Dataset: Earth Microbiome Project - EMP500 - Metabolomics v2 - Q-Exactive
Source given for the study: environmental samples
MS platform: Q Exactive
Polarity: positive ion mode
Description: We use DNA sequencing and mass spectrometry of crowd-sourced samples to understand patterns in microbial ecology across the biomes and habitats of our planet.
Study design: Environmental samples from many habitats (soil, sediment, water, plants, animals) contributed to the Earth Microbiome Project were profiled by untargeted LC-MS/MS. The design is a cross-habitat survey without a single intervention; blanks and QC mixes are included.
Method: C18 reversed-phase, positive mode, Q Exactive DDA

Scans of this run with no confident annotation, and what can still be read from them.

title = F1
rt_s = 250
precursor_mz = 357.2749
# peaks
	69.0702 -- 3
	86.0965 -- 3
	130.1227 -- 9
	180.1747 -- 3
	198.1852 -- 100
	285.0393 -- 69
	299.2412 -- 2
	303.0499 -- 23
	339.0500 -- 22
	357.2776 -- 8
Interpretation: Ion formula probably C19H37N2O4+. Another ion of the same compound would help confirm this. Much of the strong signal is not assigned to this ion.

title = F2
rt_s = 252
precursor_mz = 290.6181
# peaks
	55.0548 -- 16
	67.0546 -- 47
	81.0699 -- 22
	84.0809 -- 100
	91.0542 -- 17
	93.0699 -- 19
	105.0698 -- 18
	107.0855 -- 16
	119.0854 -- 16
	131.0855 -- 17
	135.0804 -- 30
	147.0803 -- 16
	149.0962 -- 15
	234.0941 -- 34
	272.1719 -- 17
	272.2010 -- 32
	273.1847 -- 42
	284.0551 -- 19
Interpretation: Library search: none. No confident formula. Low-mass fragments fit 84.0809 C5H10N+, 81.0699 C6H9+, 67.0546 C5H7+.

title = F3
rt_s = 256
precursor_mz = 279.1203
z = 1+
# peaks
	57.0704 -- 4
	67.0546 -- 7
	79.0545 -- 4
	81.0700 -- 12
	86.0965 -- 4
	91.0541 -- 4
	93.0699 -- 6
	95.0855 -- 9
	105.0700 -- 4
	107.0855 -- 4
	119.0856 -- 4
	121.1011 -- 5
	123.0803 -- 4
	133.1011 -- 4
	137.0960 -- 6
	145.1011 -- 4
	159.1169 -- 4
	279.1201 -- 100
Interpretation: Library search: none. No confident formula. Low-mass fragments fit 137.0960 C9H13O+, 123.0803 C8H11O+, 119.0856 C9H11+, 107.0855 C8H11+, 105.0700 C8H9+, 95.0855 C7H11+, 93.0699 C7H9+, 91.0541 C7H7+, 86.0965 C5H12N+, 81.0700 C6H9+, 79.0545 C6H7+, 67.0546 C5H7+.

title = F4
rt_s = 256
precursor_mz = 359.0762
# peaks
	81.0700 -- 3
	95.0852 -- 2
	105.0698 -- 2
	107.0854 -- 3
	109.1010 -- 3
	269.0443 -- 73 C15H9O5+
	285.0391 -- 6 C15H9O6+
	286.0418 -- 4
	287.0538 -- 51
	303.0490 -- 3
	305.0555 -- 6
	323.0549 -- 100 C18H11O6+
	341.0600 -- 13
Interpretation: C18H15O8+; most likely C18H14O8 as [M+H]+. No structure assigned.

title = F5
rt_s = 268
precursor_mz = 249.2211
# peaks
	67.0546 -- 28 C5H7+
	79.0544 -- 25 C6H7+
	81.0700 -- 36 C6H9+
	93.0698 -- 33 C7H9+
	95.0490 -- 19 C6H7O+
	95.0855 -- 43 C7H11+
	107.0855 -- 32 C8H11+
	109.1012 -- 21 C8H13+
	119.0855 -- 21 C9H11+
	121.1011 -- 35
	123.0804 -- 19 C8H11O+
	133.1012 -- 19
	137.0596 -- 58
	137.0960 -- 50 C9H13O+
	151.0752 -- 33
	231.1380 -- 53
	231.2108 -- 23 C17H27+
	249.2211 -- 100 C17H29O+ precursor
Interpretation: The ion is C17H29O+.

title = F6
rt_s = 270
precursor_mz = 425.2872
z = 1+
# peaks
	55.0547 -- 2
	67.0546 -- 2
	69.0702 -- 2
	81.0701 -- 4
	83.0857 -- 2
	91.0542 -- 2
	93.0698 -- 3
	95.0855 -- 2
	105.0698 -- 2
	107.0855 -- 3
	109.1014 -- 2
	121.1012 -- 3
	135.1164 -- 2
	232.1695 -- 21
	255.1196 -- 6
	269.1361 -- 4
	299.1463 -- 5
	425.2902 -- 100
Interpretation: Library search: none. No confident formula. Low-mass fragments fit 109.1014 C8H13+, 107.0855 C8H11+, 105.0698 C8H9+, 95.0855 C7H11+, 93.0698 C7H9+, 91.0542 C7H7+, 83.0857 C6H11+, 81.0701 C6H9+, 69.0702 C5H9+, 67.0546 C5H7+.

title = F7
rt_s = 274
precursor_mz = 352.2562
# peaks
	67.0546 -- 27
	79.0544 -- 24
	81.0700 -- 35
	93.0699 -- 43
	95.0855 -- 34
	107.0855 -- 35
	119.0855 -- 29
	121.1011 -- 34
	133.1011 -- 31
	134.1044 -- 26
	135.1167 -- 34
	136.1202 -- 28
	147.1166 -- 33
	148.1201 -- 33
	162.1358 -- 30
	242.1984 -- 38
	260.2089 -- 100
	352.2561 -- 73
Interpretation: The ion is C21H35O4+. The selected precursor is its M+1 isotope peak.

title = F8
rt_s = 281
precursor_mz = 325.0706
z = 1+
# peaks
	67.0546 -- 8
	79.0544 -- 5 C6H7+
	81.0700 -- 11
	91.0542 -- 4
	93.0699 -- 6
	95.0855 -- 14
	107.0855 -- 6
	109.1011 -- 9
	119.0854 -- 4
	121.1011 -- 7
	133.1010 -- 5
	135.1166 -- 7
	215.1794 -- 4
	271.0599 -- 100 C15H11O5+
	289.0704 -- 15
	289.1795 -- 4
	307.2613 -- 5
	325.0704 -- 25 C18H13O6+ precursor
Interpretation: Ion formula probably C18H13O6+. This scan alone may not settle the call.

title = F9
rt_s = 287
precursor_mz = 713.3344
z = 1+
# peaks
	91.8675 -- 3
	253.0482 -- 3
	259.0594 -- 3
	285.0394 -- 100 C15H9O6+
	297.0384 -- 13 C16H9O6+
	303.0498 -- 25 C15H11O7+
	315.0501 -- 5 C16H11O7+
	323.0557 -- 4 C18H11O6+
	339.0497 -- 89 C18H11O7+
	351.0499 -- 37 C19H11O7+
	357.0608 -- 23 C18H13O8+
	357.1503 -- 3
	365.0296 -- 5
	369.0604 -- 6 C19H13O8+
	383.0399 -- 5
	419.0385 -- 6
	551.2827 -- 6 C27H44NaO10+
	713.3351 -- 12 C33H54NaO15+ precursor
Interpretation: Ion formula probably C33H54NaO15+. This scan alone may not settle the call.

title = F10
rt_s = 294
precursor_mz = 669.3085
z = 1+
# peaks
	81.0700 -- 3 C6H9+
	87.8651 -- 2
	154.8286 -- 3
	185.0425 -- 3 C6H10NaO5+
	203.0524 -- 7 C6H12NaO6+
	213.7780 -- 3
	347.0964 -- 6 C14H19O10+
	365.1056 -- 11 C12H22NaO11+
	365.9219 -- 3
	421.1292 -- 5
	507.2559 -- 44 C25H40NaO9+
	583.8831 -- 3
	669.3094 -- 100 C31H50NaO14+ precursor
Interpretation: Ion formula probably C31H50NaO14+.

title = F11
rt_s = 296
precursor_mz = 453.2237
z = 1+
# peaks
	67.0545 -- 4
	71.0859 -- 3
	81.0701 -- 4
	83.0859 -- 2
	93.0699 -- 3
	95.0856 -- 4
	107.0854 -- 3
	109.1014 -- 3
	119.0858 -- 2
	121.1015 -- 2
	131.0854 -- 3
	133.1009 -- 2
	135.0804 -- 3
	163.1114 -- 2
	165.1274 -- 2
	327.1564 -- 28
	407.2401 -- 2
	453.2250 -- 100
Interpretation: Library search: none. No confident formula. Low-mass fragments fit 165.1274 C11H17O+, 163.1114 C11H15O+, 135.0804 C9H11O+, 131.0854 C10H11+, 119.0858 C9H11+, 109.1014 C8H13+, 107.0854 C8H11+, 95.0856 C7H11+, 93.0699 C7H9+, 83.0859 C6H11+, 81.0701 C6H9+, 71.0859 C5H11+, 67.0545 C5H7+.

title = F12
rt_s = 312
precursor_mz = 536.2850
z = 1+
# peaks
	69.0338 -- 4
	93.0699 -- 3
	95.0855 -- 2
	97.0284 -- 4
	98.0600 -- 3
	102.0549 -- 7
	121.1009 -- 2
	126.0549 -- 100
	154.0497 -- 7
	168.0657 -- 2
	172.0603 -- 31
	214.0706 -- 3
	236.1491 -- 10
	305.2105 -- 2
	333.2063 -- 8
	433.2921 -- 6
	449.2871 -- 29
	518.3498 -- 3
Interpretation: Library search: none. No confident formula. Low-mass fragments fit 172.0603 C7H10NO4+, 154.0497 C7H8NO3+, 126.0549 C6H8NO2+, 102.0549 C4H8NO2+.

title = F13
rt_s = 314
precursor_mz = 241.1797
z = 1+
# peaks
	57.0340 -- 92 C3H5O+
	67.0546 -- 37 C5H7+
	79.0544 -- 13 C6H7+
	81.0700 -- 58 C6H9+
	83.0856 -- 10 C6H11+
	85.0649 -- 100 C5H9O+
	93.0699 -- 38 C7H9+
	95.0855 -- 23 C7H11+
	97.0647 -- 10 C6H9O+
	107.0855 -- 18 C8H11+
	121.1011 -- 12
	131.0854 -- 9 C10H11+
	133.1011 -- 11
	135.1167 -- 21
	149.1324 -- 37 C11H17+
	159.1167 -- 24 C12H15+
	177.1273 -- 11 C12H17O+
	195.1377 -- 13 C12H19O2+
Interpretation: A weak lead: FA 12:2;O ethyl ester, C14H24O3, [M+H]+.

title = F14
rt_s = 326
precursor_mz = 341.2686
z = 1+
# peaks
	67.0546 -- 45 C5H7+
	69.0702 -- 42 C5H9+
	81.0700 -- 56 C6H9+
	83.0856 -- 27 C6H11+
	93.0699 -- 42 C7H9+
	95.0855 -- 53 C7H11+
	97.1012 -- 41 C7H13+
	107.0855 -- 43 C8H11+
	109.1012 -- 55 C8H13+
	121.1011 -- 37
	123.0803 -- 30 C8H11O+
	125.0961 -- 43 C8H13O+
	135.1167 -- 37
	137.0961 -- 30 C9H13O+
	139.1117 -- 39 C9H15O+
	277.2161 -- 100 C18H29O2+
	287.0456 -- 29
	295.2270 -- 49 C18H31O3+
Interpretation: A weak lead: FA 18:2;O2 ethyl ester, C20H36O4, [M+H]+.

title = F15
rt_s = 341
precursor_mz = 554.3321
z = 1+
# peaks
	81.0700 -- 3
	98.0600 -- 71 C5H8NO+
	126.0549 -- 92 C6H8NO2+
	168.0654 -- 100 C8H10NO3+
	184.0733 -- 4
	186.0760 -- 27 C8H12NO4+
	228.0864 -- 3
	309.2418 -- 3
	337.2372 -- 5 C20H33O4+
	554.3364 -- 4 C29H48NO9+ precursor
Interpretation: Ion formula probably C29H48NO9+.

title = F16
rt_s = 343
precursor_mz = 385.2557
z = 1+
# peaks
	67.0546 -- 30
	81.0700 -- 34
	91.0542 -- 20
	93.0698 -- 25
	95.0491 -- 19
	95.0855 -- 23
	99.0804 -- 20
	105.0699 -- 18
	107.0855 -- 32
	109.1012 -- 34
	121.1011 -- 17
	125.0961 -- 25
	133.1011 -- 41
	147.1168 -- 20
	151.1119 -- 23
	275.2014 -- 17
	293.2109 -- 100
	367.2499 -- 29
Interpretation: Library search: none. No confident formula. Low-mass fragments fit 151.1119 C10H15O+, 125.0961 C8H13O+, 109.1012 C8H13+, 107.0855 C8H11+, 105.0699 C8H9+, 99.0804 C6H11O+, 95.0855 C7H11+, 95.0491 C6H7O+, 93.0698 C7H9+, 91.0542 C7H7+, 81.0700 C6H9+, 67.0546 C5H7+.

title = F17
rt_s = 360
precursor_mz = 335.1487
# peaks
	57.0340 -- 32 C3H5O+
	67.0546 -- 64 C5H7+
	69.0702 -- 19 C5H9+
	79.0544 -- 36 C6H7+
	81.0700 -- 100 C6H9+
	93.0699 -- 52 C7H9+
	95.0855 -- 90 C7H11+
	105.0698 -- 20 C8H9+
	107.0855 -- 34 C8H11+
	109.1012 -- 44 C8H13+
	119.0856 -- 23 C9H11+
	121.1011 -- 42
	123.1168 -- 19 C9H15+
	131.0855 -- 20 C10H11+
	135.1167 -- 36
	149.1325 -- 21 C11H17+
	243.2108 -- 23
	261.2210 -- 28
Interpretation: Ion formula probably C18H23O6+. The call may need more than this one scan.

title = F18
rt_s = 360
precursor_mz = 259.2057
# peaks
	105.0698 -- 28 C8H9+
	117.0698 -- 21 C9H9+
	119.0855 -- 28 C9H11+
	131.0854 -- 25 C10H11+
	133.1011 -- 30
	145.1011 -- 39 C11H13+
	147.1167 -- 21
	157.1012 -- 18 C12H13+
	159.1168 -- 70 C12H15+
	161.1324 -- 19 C12H17+
	171.1166 -- 25 C13H15+
	173.1324 -- 42 C13H17+
	185.1324 -- 31 C14H17+
	199.1480 -- 18 C15H19+
	226.0987 -- 22
	241.1222 -- 88
	241.1949 -- 36 C18H25+
	259.2056 -- 100 C18H27O+ precursor
Interpretation: The ion is C18H27O+. Class: Fatty Acyls.

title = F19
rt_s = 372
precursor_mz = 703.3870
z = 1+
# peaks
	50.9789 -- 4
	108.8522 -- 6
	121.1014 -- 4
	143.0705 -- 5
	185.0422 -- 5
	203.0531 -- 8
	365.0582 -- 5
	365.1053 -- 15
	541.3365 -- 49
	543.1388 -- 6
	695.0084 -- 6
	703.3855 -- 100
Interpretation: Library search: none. Ranked ion formulas (unconfirmed): C33H60NaO14+ (71% of fragment height). Top candidate: [M+Na]+ of C33H60O14. If C33H60NaO14+: assigned ions: 541.3365 C29H49O9+, 365.1053 C12H22NaO11+, 203.0531 C6H12NaO6+, 185.0422 C6H10NaO5+, 143.0705 C7H11O3+.

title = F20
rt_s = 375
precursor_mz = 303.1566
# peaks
	69.0702 -- 5 C5H9+
	81.0700 -- 6 C6H9+
	91.0542 -- 5 C7H7+
	93.0699 -- 3 C7H9+
	95.0855 -- 5 C7H11+
	105.0699 -- 7 C8H9+
	107.0855 -- 4 C8H11+
	109.1010 -- 6 C8H13+
	119.0855 -- 7 C9H11+
	131.0855 -- 4 C10H11+
	133.1012 -- 6
	145.1011 -- 6 C11H13+
	147.1167 -- 7
	159.1168 -- 4 C12H15+
	161.0960 -- 6 C11H13O+
	161.1324 -- 4 C12H17+
	257.1897 -- 6
	303.1564 -- 100 C16H24NaO4+ precursor
Interpretation: Ion formula probably C16H24NaO4+.

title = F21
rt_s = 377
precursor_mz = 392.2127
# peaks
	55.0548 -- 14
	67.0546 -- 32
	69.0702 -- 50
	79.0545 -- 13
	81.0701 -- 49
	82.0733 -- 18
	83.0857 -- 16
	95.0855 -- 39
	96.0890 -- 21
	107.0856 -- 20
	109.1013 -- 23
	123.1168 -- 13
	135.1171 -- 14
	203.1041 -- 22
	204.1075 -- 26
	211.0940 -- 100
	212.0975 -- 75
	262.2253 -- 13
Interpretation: C20H32NaO6+; most likely C20H32O6 as [M+Na]+. No structure assigned. The selected precursor is its M+1 isotope peak.

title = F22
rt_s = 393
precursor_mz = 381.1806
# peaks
	59.0496 -- 26 C3H7O+
	69.0701 -- 36 C5H9+
	81.0701 -- 87 C6H9+
	93.0699 -- 27 C7H9+
	95.0855 -- 40 C7H11+
	97.1013 -- 26 C7H13+
	107.0857 -- 39 C8H11+
	109.0648 -- 100 C7H9O+
	109.1014 -- 27 C8H13+
	121.1012 -- 26
	125.0959 -- 32 C8H13O+
	221.1537 -- 38 C14H21O2+
	239.1252 -- 70 C11H20NaO4+
	323.2215 -- 32 C19H31O4+
	325.0475 -- 32
	327.1937 -- 60
	345.2034 -- 74 C19H30NaO4+
	381.1790 -- 36 C19H31ClNaO4+ precursor
Interpretation: C19H31ClNaO4+; most likely C19H31ClO4 as [M+Na]+. No structure assigned.

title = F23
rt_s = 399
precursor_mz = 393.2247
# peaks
	55.0548 -- 12 C4H7+
	57.0704 -- 12 C4H9+
	67.0546 -- 12 C5H7+
	69.0701 -- 33 C5H9+
	81.0700 -- 39 C6H9+
	83.0857 -- 22 C6H11+
	95.0854 -- 31 C7H11+
	97.1012 -- 15 C7H13+
	109.1009 -- 15 C8H13+
	119.0857 -- 10 C9H11+
	121.1014 -- 11
	123.1169 -- 20 C9H15+
	209.1154 -- 20 C10H18NaO3+
	233.1511 -- 86 C13H22NaO2+
	239.1253 -- 100 C11H20NaO4+
	277.1403 -- 13 C14H22NaO4+
	293.1725 -- 25 C15H26NaO4+
	375.3056 -- 12
Interpretation: Ion formula probably C20H34NaO6+. Another ion of the same compound would help confirm this.

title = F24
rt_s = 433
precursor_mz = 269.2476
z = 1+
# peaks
	57.0704 -- 38 C4H9+
	69.0702 -- 66 C5H9+
	71.0859 -- 28 C5H11+
	81.0700 -- 62 C6H9+
	83.0856 -- 69 C6H11+
	93.0699 -- 31 C7H9+
	95.0855 -- 54 C7H11+
	97.0648 -- 26 C6H9O+
	97.1012 -- 59 C7H13+
	107.0855 -- 37 C8H11+
	109.1011 -- 33 C8H13+
	121.1011 -- 54
	123.1167 -- 26 C9H15+
	135.1167 -- 59
	149.1325 -- 53
	163.1480 -- 33
	219.2107 -- 100 C16H27+
	237.2212 -- 67 C16H29O+
Interpretation: The ion is C17H33O2+. Class: Fatty Acyls.

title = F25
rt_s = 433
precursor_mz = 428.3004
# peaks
	57.0704 -- 20 C4H9+
	69.0702 -- 100 C5H9+
	81.0700 -- 36 C6H9+
	83.0856 -- 36 C6H11+
	95.0856 -- 62 C7H11+
	97.1016 -- 28 C7H13+
	107.0854 -- 27 C8H11+
	109.1011 -- 59 C8H13+
	123.1167 -- 32 C9H15+
	135.1168 -- 19
	151.1481 -- 32 C11H19+
	163.1478 -- 20 C12H19+
	165.1636 -- 20 C12H21+
	175.1478 -- 22 C13H19+
	273.2220 -- 26
	291.2315 -- 51 C19H31O2+
	392.3028 -- 32
	410.3126 -- 47
Interpretation: Ion formula probably C23H42NO6+.
Chance of each structure for C23H38O6 [M+NH4]+: COC(=O)C=C1CCC(OC(C)=O)C(C)(CCCC(C)C(O)CC=C(C)C)OC1, p=21%; none of these, p=79%
